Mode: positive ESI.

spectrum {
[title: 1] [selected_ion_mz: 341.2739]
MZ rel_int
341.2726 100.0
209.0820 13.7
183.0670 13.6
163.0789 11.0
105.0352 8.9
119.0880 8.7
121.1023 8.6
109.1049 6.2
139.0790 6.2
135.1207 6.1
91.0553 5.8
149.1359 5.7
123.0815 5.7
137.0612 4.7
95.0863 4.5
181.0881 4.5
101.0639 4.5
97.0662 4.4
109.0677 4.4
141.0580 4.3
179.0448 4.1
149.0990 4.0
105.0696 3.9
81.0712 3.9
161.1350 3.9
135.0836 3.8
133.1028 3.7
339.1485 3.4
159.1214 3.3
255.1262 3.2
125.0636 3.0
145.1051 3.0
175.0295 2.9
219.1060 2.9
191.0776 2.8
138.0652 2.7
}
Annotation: By mass alone: 123.0815 C8H11O+, 121.1023 C9H13+, 97.0662 C6H9O+, 95.0863 C7H11+, 91.0553 C7H7+, 81.0712 C6H9+. Commonly read as 91.0553 (benzyl or tropylium), though other structures fit. Eluted at 7.5 min.

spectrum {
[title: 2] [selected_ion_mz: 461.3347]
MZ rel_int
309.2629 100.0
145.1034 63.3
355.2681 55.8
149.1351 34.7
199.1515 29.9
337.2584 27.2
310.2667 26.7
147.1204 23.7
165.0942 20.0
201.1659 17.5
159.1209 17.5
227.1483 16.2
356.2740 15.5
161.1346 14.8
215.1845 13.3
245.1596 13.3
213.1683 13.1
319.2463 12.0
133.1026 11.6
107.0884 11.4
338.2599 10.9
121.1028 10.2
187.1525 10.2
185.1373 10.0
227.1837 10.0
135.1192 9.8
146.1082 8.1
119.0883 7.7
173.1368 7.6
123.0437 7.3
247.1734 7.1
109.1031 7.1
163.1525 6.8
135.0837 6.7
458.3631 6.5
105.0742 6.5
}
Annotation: By mass alone: 133.1026 C10H13+, 121.1028 C9H13+. Eluted at 7.9 min.

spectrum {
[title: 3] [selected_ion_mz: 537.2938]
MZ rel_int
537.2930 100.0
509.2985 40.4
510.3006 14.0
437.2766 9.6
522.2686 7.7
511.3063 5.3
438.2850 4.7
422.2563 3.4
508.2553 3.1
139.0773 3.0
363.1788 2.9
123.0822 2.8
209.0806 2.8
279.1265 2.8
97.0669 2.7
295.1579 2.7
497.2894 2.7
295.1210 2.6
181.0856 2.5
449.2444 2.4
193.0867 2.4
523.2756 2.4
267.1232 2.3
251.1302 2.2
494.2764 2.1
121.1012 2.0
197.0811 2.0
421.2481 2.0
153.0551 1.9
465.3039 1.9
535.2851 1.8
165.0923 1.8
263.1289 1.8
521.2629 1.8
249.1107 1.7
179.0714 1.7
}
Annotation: Neutral losses: CO to 509.2985. By mass alone: 121.1012 C9H13+. Eluted at 8.4 min.

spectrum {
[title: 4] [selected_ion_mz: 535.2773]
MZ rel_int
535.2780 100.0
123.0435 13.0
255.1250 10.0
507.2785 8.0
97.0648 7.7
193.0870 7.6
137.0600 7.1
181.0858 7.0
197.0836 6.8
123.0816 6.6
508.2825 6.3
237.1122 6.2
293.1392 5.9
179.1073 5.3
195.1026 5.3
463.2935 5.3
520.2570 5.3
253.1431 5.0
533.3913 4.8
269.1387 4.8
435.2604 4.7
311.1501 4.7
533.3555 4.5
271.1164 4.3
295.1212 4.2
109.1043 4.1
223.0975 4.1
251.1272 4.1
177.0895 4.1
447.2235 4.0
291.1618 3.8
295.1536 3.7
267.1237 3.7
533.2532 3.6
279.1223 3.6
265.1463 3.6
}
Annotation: By mass alone: 123.0816 C8H11O+. Eluted at 8.9 min.

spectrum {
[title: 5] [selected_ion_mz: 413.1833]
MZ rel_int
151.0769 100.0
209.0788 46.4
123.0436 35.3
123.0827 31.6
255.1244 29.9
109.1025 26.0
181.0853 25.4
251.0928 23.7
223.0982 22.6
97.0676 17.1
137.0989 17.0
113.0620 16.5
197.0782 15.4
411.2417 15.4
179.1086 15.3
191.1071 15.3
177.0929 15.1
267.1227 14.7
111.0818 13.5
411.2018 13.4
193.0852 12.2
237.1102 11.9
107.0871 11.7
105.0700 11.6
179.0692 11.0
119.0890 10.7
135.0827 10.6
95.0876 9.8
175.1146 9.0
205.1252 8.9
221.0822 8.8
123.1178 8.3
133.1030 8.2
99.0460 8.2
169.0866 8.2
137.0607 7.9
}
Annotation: By mass alone: 123.1178 C9H15+, 111.0818 C7H11O+, 109.1025 C8H13+, 107.0871 C8H11+, 105.0700 C8H9+. Eluted at 9.0 min.

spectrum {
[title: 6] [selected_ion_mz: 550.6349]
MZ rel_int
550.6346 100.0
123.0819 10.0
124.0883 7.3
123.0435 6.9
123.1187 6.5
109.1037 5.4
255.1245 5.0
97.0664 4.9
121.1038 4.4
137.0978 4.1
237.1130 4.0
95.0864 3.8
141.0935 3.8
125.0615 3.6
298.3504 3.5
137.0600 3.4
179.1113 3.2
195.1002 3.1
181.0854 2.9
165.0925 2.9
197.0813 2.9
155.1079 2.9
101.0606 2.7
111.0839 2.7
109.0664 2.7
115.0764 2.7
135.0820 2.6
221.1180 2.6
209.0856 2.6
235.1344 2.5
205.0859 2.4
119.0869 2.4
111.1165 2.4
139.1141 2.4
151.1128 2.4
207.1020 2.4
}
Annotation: By mass alone: 155.1079 C9H15O2+, 123.0819 C8H11O+, 119.0869 C9H11+, 115.0764 C6H11O2+, 111.1165 C8H15+, 109.0664 C7H9O+, 97.0664 C6H9O+, 95.0864 C7H11+. Eluted at 11.2 min.

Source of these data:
Sample origin: Homo sapiens
Mass spectrometer: maXis
Preparation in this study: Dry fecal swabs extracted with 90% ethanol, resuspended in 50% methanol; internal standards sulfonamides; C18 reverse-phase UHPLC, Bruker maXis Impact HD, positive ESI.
Material: feces (swab extract)
Extract: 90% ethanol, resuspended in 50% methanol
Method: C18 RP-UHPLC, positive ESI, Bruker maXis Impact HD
Project: feeding study
